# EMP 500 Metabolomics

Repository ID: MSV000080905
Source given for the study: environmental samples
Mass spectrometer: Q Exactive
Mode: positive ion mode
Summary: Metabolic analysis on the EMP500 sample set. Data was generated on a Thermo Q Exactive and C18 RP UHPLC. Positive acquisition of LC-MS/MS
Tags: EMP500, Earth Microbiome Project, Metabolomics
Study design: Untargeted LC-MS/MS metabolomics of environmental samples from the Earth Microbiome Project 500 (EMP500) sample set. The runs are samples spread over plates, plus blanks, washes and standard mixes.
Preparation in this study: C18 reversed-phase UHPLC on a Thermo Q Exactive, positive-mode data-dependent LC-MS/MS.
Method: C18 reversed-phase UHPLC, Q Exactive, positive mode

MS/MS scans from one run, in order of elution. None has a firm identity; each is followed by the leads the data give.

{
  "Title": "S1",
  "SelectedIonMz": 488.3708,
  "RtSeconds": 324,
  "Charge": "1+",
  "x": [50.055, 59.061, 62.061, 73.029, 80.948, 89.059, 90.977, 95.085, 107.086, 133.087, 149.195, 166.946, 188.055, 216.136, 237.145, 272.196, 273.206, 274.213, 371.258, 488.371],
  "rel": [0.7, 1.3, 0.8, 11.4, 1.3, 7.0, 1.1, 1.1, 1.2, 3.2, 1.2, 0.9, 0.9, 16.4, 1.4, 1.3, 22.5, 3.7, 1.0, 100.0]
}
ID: Tentative composition C30H50NO4+. This scan alone may not settle the call. Estimated probability 0.78.
Fragment ions: 488.371 = C30H50NO4+ precursor; 371.258 = C24H35O3+; 273.206 = C15H29O4+; 107.086 = C8H11+; 95.085 = C7H11+; 73.029 = C3H5O2+

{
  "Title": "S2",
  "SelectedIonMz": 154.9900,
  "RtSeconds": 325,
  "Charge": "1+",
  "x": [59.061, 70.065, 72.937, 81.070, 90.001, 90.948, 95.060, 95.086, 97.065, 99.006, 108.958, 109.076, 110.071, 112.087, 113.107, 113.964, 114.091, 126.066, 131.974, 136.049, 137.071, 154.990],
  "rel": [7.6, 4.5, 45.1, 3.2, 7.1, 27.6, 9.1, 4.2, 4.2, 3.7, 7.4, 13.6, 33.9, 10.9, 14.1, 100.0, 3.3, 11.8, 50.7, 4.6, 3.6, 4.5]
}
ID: Likely iron adduct ion: FeC4H7N2O+. Estimated probability 0.95.

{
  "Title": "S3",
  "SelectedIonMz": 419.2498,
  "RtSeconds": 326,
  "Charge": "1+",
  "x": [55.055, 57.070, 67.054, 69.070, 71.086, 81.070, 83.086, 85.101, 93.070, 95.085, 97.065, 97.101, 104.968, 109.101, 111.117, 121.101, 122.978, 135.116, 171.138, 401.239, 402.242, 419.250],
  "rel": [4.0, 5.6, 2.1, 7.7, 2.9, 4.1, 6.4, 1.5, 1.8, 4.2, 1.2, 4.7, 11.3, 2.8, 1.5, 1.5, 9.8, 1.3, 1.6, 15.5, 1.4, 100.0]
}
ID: Neutral losses: H2O to 401.239. By mass alone: 135.116 C10H15+, 121.101 C9H13+, 111.117 C8H15+, 109.101 C8H13+, 97.101 C7H13+, 97.065 C6H9O+, 95.085 C7H11+, 93.070 C7H9+, 85.101 C6H13+, 83.086 C6H11+, 81.070 C6H9+, 71.086 C5H11+, 69.070 C5H9+, 67.054 C5H7+, 57.070 C4H9+, 55.055 C4H7+. No confident formula. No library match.
